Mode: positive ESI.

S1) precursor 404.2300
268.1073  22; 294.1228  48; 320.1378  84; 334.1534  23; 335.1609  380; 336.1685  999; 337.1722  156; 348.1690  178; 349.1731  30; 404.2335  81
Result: Losses from the precursor: C4H8 to 348.1690, C5H8 to 336.1685. Formula: undetermined. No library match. RT = 9.8 min

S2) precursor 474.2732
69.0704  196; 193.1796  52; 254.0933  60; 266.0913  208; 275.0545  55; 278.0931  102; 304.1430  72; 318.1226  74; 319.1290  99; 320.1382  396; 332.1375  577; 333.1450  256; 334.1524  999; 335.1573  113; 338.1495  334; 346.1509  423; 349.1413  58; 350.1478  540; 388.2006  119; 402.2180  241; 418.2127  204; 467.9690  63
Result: Ion C29H36N3O3+, likely [M+H]+ of C29H35N3O3; structure open. Confidence 0.92. RT = 9.8 min.
Assigned peaks: 418.2127 C25H28N3O3+ (loss of C4H8); 402.2180 C25H28N3O2+ (loss of C4H8O); 388.2006 C24H26N3O2+ (loss of C5H10O); 350.1478 C20H20N3O3+ (loss of C9H16); 338.1495 C19H20N3O3+ (loss of C10H16); 332.1375 C20H18N3O2+ (loss of C9H18O); 320.1382 C19H18N3O2+ (loss of C10H18O); 318.1226 C19H16N3O2+ (loss of C10H20O); 304.1430 C19H18N3O+ (loss of C10H18O2); 278.0931 C16H12N3O2+ (loss of C13H24O); 266.0913 C15H12N3O2+; 69.0704 C5H9+

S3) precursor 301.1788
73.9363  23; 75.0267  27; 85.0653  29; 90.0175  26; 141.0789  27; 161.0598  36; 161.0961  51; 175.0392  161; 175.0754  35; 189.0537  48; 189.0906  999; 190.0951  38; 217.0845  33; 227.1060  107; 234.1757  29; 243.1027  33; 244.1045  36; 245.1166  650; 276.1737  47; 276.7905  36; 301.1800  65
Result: Ion C19H25O3+, likely [M+H]+ of C19H24O3; structure open. Confidence 0.85. RT = 9.9 min.
Assigned peaks: 301.1800 C19H25O3+ (precursor); 245.1166 C15H17O3+ (loss of C4H8); 227.1060 C15H15O2+ (loss of C4H10O); 189.0906 C12H13O2+ (loss of C7H12O); 189.0537 C11H9O3+ (loss of C8H16); 175.0392 C10H7O3+ (loss of C9H18); 161.0961 C11H13O+ (loss of C8H12O2)

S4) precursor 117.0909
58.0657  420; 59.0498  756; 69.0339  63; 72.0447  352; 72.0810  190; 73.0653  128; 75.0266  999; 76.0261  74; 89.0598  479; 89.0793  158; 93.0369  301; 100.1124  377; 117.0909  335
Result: Ion formula probably C6H13O2+. May be an in-source fragment. Much of the strong signal is not assigned to this ion. RT = 9.9 min

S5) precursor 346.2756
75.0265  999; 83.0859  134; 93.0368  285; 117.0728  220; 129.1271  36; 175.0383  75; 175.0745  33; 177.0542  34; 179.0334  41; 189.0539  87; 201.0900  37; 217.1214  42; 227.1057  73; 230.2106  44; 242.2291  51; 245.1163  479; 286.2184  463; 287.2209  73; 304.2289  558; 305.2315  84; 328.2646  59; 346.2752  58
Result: Losses from the precursor: C3H6 to 304.2289. Fragments with one fitting formula: 83.0859 C6H11+. Formula: undetermined. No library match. RT = 9.9 min

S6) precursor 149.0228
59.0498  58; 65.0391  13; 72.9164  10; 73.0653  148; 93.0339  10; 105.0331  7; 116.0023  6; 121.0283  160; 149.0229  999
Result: The ion is C8H5O3+. RT = 9.9 min

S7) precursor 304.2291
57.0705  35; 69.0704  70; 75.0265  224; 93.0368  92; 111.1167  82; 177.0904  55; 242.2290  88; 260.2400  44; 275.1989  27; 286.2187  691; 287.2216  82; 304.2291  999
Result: Losses from the precursor: H2O to 286.2187. Fragments with one fitting formula: 111.1167 C8H15+, 69.0704 C5H9+, 57.0705 C4H9+. Tentative formulas, best first: C16H34NO2S+, score 0.47. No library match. RT = 9.9 min

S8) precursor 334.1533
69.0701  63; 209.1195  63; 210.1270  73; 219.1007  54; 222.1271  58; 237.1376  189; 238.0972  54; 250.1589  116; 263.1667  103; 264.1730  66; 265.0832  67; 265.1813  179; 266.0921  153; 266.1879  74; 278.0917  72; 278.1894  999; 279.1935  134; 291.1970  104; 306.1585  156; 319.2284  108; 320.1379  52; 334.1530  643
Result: Reads as calcium adduct ion (CaC14H27N2O3Na+). Confidence 0.52. RT = 9.9 min

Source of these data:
Organisms in the study include: Bacteria, Fungi
Acquired on: Q Exactive Plus
Sample: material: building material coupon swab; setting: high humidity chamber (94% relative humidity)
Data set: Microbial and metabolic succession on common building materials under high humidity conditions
Tags: metabolomics, built environment
